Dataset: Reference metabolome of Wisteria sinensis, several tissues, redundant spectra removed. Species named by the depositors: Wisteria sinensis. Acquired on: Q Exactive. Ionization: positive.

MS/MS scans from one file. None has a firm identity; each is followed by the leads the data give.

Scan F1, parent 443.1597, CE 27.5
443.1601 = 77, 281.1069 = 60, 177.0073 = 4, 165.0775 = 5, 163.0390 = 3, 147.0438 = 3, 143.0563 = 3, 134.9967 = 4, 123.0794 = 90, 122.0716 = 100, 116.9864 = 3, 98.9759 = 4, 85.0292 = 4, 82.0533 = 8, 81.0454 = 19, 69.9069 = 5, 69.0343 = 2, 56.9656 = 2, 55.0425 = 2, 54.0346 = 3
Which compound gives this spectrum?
Ion formula probably C18H27N4O7S+.
Peaks:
- 81.0454: C4H5N2+
- 85.0292: C4H5O2+
- 122.0716: C6H8N3+
- 123.0794: C6H9N3+•
- 165.0775: C7H9N4O+
- 281.1069: C12H17N4O2S+
- 443.1601: precursor
Possible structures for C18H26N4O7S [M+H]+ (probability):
- Cc1ncc(Cn2c(C)c(CCOC3OC(CO)C(O)C(O)C3O)sc2=O)c(N)n1 (in silico), p=0.17
- other, p=0.83

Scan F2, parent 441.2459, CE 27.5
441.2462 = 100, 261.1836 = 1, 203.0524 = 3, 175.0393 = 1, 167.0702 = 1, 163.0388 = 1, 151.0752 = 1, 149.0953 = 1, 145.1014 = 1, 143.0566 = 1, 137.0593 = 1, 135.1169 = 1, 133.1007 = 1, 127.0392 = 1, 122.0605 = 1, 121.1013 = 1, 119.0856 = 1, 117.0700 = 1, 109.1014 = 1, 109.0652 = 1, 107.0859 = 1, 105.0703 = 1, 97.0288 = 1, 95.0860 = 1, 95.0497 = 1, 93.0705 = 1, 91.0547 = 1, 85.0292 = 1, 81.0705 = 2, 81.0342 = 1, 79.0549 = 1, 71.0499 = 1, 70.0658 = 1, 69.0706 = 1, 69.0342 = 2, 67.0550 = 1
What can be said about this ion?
Precursor loses C6H12O6 to 261.1836. Small ions: 145.1014 C11H13+, 135.1169 C10H15+, 127.0392 C6H7O3+, 122.0605 C7H8NO+, 121.1013 C9H13+, 119.0856 C9H11+, 117.0700 C9H9+, 109.1014 C8H13+, 109.0652 C7H9O+, 107.0859 C8H11+, 105.0703 C8H9+, 97.0288 C5H5O2+, 95.0860 C7H11+, 95.0497 C6H7O+, 93.0705 C7H9+, 91.0547 C7H7+, 81.0705 C6H9+. Commonly read as 91.0547 (benzyl or tropylium), though other structures fit.

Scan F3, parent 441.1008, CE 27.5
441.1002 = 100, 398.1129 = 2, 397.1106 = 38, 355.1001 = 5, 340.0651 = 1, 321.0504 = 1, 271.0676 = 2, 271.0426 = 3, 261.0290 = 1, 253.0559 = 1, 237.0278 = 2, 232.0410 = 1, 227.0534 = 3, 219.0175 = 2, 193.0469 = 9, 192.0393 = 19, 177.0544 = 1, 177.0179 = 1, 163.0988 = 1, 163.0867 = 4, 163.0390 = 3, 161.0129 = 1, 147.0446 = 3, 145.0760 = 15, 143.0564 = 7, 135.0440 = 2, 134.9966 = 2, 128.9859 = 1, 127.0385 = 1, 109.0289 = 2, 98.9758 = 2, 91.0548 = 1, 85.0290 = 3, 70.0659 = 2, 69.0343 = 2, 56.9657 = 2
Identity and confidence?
Formula candidates: C16H21N6O5S2+, score 0.26. Precursor loses CO2 to 397.1106, C3H2O3 to 355.1001. Small ions: 145.0760 C9H9N2+, 85.0290 C4H5O2+.

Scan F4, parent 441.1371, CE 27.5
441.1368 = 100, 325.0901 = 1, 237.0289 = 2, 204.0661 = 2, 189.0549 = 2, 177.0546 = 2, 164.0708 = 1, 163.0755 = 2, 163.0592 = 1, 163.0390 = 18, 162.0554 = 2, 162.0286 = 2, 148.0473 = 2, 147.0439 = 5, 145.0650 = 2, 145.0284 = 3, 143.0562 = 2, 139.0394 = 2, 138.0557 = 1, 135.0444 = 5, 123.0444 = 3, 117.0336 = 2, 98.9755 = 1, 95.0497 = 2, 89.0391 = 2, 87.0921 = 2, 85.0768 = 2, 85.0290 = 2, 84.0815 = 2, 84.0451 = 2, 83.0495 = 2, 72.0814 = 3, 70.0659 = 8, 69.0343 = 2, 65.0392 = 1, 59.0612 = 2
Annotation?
Small ions: 139.0394 C7H7O3+, 123.0444 C7H7O2+, 95.0497 C6H7O+, 89.0391 C7H5+, 87.0921 C4H11N2+, 85.0290 C4H5O2+, 83.0495 C5H7O+, 65.0392 C5H5+.

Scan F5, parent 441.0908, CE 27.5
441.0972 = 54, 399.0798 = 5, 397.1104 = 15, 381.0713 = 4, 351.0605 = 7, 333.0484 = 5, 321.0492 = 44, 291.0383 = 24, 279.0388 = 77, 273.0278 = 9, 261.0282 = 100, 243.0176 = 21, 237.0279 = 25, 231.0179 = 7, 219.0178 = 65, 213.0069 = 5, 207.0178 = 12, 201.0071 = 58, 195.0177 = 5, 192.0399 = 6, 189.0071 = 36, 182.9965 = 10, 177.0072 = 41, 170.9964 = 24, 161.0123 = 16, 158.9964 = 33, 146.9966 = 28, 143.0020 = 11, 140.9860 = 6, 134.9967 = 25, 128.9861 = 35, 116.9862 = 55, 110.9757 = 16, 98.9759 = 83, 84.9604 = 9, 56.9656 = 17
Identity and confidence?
Likely metal adduct ion.

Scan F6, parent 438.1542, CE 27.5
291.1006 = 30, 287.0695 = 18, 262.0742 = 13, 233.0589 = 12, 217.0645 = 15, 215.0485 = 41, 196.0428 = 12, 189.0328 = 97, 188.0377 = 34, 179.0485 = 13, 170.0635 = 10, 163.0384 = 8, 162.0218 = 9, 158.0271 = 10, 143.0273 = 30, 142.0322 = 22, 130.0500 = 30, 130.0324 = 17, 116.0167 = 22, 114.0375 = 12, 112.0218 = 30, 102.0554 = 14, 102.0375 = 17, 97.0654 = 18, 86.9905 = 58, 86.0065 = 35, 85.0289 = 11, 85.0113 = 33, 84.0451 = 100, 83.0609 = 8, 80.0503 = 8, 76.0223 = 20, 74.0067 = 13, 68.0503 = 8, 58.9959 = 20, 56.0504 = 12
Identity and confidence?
C16H28N3O9S+; most likely C16H27N3O9S as [M+H]+. No structure assigned.
Peaks:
- 56.0504: C3H6N+
- 58.9959: C2H3S+
- 68.0503: C4H6N+
- 74.0067: C2H4NS+
- 76.0223: C2H6NS+
- 80.0503: C5H6N+
- 83.0609: C4H7N2+
- 84.0451: C4H6NO+
- 85.0113: C4H5S+
- 85.0289: C4H5O2+
- 86.0065: C3H4NS+
- 86.9905: C3H3OS+
- 97.0654: C6H9O+
- 102.0375: C4H8NS+
- 102.0554: C4H8NO2+
- 112.0218: C5H6NS+
- 114.0375: C5H8NS+
- 116.0167: C4H6NOS+
- 130.0324: C5H8NOS+
- 130.0500: C5H8NO3+
- 142.0322: C6H8NOS+
- 143.0273: C5H7N2OS+
- 158.0271: C6H8NO2S+
- 162.0218: C5H8NO3S+
- 163.0384: C9H7O3+
- 170.0635: C8H12NOS+
- 188.0377: C7H10NO3S+
- 196.0428: C9H10NO2S+
- 233.0589: C8H13N2O4S+
- 262.0742: C10H16NO5S+
- 287.0695: C11H15N2O5S+
- 291.1006: C11H19N2O5S+

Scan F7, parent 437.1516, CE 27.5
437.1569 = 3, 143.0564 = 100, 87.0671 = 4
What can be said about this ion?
Ion formula probably C15H25N4O11+.
Peaks:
- 143.0564: C4H7N4O2+
- 437.1569: precursor

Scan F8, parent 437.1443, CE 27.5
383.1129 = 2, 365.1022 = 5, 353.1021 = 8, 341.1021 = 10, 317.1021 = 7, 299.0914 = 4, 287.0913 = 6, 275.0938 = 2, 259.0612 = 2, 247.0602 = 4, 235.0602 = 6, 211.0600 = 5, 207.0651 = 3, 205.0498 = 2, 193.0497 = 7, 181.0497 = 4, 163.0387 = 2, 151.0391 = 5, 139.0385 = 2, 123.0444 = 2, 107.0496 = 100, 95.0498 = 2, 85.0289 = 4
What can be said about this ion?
[M+H]+ of C21H24O10; probably Nothofagin, O=C(CCc1ccc(O)cc1)c1c(O)cc(O)c(C2OC(CO)C(O)C(O)C2O)c1O or a near isomer.
Peaks:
- 107.0496: C7H7O+
- 151.0391: C8H7O3+
- 181.0497: C9H9O4+
- 193.0497: C10H9O4+
- 211.0600: C10H11O5+
- 235.0602: C12H11O5+
- 287.0913: C16H15O5+
- 299.0914: C17H15O5+
- 317.1021: C17H17O6+
- 341.1021: C19H17O6+
- 353.1021: C20H17O6+
- 365.1022: C21H17O6+
Possible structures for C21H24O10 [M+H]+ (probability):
- Nothofagin, O=C(CCc1ccc(O)cc1)c1c(O)cc(O)c(C2OC(CO)C(O)C(O)C2O)c1O, p=0.46
- Phloridzin, O=C(CCc1ccc(O)cc1)c1c(O)cc(O)cc1OC1OC(CO)C(O)C(O)C1O, p=0.03
- other, p=0.51

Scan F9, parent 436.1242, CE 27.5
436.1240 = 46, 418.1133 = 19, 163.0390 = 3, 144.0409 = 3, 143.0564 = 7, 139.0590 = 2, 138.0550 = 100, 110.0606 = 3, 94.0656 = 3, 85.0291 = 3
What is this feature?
Precursor loses H2O to 418.1133. Small ions: 138.0550 C7H8NO2+.

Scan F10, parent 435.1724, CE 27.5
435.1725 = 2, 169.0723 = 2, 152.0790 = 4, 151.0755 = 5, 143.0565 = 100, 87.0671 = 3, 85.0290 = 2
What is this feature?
Formula candidates: C16H27N4O10+, score 0.42. Small ions: 151.0755 C9H11O2+.

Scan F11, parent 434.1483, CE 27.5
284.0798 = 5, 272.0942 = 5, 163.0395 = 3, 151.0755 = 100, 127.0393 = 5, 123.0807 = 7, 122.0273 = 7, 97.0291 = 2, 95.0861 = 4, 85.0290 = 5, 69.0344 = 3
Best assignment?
Formula candidates: C18H28NO9S+, score 0.19. Small ions: 151.0755 C9H11O2+, 127.0393 C6H7O3+, 123.0807 C8H11O+, 85.0290 C4H5O2+.

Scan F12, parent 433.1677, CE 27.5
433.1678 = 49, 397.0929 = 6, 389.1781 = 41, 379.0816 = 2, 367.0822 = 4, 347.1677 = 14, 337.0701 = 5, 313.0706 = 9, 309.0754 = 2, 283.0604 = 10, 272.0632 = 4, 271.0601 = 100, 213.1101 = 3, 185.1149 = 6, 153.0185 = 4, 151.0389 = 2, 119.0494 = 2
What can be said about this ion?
Formula candidates: C23H29O6S+, score 0.36. Precursor loses CO2 to 389.1781, C3H2O3 to 347.1677.

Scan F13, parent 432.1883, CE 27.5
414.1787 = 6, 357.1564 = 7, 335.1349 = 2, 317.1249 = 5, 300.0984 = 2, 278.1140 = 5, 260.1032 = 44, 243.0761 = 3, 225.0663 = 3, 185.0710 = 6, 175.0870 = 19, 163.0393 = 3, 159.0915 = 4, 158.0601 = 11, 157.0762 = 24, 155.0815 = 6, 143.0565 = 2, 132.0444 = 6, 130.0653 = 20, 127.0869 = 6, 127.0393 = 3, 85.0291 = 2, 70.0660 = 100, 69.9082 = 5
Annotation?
Small ions: 157.0762 C10H9N2+, 155.0815 C7H11N2O2+, 130.0653 C9H8N+, 127.0869 C6H11N2O+. Commonly read as 130.0653 (indole methylene), though other structures fit.

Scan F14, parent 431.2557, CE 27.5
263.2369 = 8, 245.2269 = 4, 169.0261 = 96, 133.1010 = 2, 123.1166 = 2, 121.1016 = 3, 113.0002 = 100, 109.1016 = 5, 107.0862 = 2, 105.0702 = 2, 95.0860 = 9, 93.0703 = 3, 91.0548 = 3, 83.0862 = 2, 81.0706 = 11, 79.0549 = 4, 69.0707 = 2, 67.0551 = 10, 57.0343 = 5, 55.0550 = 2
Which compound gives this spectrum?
Formula candidates: C22H40O6P+, score 0.70; C24H40KO4+, score 0.17; C27H36NaO3+, score 0.10. The first would be C22H39O6P as [M+H]+. Under C22H40O6P+: peaks explained: 263.2369 C18H31O+, 169.0261 C4H10O5P+, 113.0002 CH6O4P+, 109.1016 C8H13+, 95.0860 C7H11+, 81.0706 C6H9+, 67.0551 C5H7+, 57.0343 C3H5O+.

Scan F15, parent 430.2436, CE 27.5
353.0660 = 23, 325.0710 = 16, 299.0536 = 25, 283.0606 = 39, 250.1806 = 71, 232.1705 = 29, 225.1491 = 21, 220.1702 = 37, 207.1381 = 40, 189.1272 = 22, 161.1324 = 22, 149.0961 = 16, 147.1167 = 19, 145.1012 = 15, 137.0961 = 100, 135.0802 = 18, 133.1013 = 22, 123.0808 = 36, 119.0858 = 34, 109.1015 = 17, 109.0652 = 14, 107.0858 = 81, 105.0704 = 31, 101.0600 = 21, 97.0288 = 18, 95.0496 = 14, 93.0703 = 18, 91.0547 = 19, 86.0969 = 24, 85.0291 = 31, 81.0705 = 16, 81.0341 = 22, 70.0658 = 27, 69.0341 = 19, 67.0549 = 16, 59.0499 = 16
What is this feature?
Ion formula probably C21H36NO8+.
Peaks:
- 59.0499: C3H7O+
- 67.0549: C5H7+
- 69.0341: C4H5O+
- 70.0658: C4H8N+
- 81.0341: C5H5O+
- 81.0705: C6H9+
- 85.0291: C4H5O2+
- 86.0969: C5H12N+
- 91.0547: C7H7+
- 93.0703: C7H9+
- 95.0496: C6H7O+
- 97.0288: C5H5O2+
- 101.0600: C5H9O2+
- 105.0704: C8H9+
- 107.0858: C8H11+
- 109.0652: C7H9O+
- 109.1015: C8H13+
- 119.0858: C9H11+
- 123.0808: C8H11O+
- 133.1013: C10H13+
- 135.0802: C9H11O+
- 137.0961: C9H13O+
- 145.1012: C11H13+
- 147.1167: C11H15+
- 149.0961: C10H13O+
- 161.1324: C12H17+
- 189.1272: C13H17O+
- 207.1381: C13H19O2+
- 220.1702: C14H22NO+
- 225.1491: C13H21O3+
- 232.1705: C15H22NO+
- 250.1806: C15H24NO2+

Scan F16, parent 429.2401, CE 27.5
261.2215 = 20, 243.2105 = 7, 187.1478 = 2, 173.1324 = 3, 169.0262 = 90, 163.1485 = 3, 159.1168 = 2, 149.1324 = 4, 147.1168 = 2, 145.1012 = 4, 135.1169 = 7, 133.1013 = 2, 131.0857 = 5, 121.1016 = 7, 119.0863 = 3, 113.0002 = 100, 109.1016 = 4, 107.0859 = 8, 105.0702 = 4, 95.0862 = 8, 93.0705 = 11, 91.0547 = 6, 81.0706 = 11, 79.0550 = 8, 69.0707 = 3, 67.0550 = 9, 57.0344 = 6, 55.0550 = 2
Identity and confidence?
Formula candidates: C22H38O6P+, score 0.56. The first would be C22H37O6P as [M+H]+. Under C22H38O6P+: main product ions: 261.2215 C18H29O+, 243.2105 C18H27+, 169.0262 C4H10O5P+, 149.1324 C11H17+, 145.1012 C11H13+, 135.1169 C10H15+, 131.0857 C10H11+, 121.1016 C9H13+, 113.0002 CH6O4P+, 107.0859 C8H11+, 105.0702 C8H9+, 95.0862 C7H11+, 93.0705 C7H9+, 91.0547 C7H7+, 81.0706 C6H9+, 79.0550 C6H7+, 67.0550 C5H7+, 57.0344 C3H5O+.
